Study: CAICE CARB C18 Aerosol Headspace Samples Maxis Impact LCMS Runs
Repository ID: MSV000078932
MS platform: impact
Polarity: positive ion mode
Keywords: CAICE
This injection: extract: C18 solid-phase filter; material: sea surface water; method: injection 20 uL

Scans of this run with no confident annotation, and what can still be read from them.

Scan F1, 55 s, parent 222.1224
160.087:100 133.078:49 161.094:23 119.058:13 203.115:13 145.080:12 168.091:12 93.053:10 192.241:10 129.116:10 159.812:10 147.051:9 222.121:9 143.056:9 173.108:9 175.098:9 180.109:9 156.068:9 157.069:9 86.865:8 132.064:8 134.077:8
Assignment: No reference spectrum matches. Formula candidates: C11H16N3O2+ (54% of fragment height). Precursor loses 3 H2O to 168.091.

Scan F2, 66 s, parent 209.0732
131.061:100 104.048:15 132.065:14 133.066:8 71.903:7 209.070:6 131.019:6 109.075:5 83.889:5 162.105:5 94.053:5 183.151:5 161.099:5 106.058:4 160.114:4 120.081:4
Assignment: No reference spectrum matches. Formula candidates: C10H13N2OS+ (44% of fragment height); C11H14O2P+ (32% of fragment height).

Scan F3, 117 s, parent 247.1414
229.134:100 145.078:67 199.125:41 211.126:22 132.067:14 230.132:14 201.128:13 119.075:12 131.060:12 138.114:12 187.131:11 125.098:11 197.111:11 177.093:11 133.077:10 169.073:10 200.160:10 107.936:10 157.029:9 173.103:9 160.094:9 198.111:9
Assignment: Ion formula probably C14H19N2O2+. A better scan would help confirm this. Estimated probability 0.76.
Peak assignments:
229.134: C14H17N2O+
199.125: C13H15N2+
145.078: C9H9N2+
133.077: C8H9N2+
131.060: C8H7N2+

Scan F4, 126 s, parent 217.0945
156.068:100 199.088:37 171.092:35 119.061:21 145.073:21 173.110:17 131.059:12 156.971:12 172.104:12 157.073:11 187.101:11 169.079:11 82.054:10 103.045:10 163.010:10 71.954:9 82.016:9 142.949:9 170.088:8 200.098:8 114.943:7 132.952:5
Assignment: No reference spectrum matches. Formula candidates: C12H13N2O2+ (50% of fragment height). Top candidate: [M+H]+ of C12H12N2O2. If C12H13N2O2+: fragment formulas: 199.088 C12H11N2O+, 171.092 C11H11N2+, 131.059 C8H7N2+, 119.061 C7H7N2+.

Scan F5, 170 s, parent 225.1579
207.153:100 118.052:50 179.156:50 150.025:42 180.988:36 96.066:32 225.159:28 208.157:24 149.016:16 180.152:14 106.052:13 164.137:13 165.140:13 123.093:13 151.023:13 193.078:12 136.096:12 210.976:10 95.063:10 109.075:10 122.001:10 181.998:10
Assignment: Ion formula probably C12H21N2O2+. Much of the strong signal is not assigned to this ion.

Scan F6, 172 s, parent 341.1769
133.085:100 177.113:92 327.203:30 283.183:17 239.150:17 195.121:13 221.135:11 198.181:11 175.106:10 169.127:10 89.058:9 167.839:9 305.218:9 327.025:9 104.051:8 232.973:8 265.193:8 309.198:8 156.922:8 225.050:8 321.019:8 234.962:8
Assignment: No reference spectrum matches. Formula: undetermined. Precursor loses C6H10O4 to 195.121. Low-mass fragments fit 89.058 C4H9O2+.

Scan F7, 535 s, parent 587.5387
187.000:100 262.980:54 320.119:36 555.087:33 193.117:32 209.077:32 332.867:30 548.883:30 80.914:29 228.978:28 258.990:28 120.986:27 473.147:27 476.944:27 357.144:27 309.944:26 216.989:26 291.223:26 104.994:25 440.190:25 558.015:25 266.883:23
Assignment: Ion formula probably C36H72N2NaO2+. Another ion of the same compound would help confirm this. Much of the strong signal is not assigned to this ion.
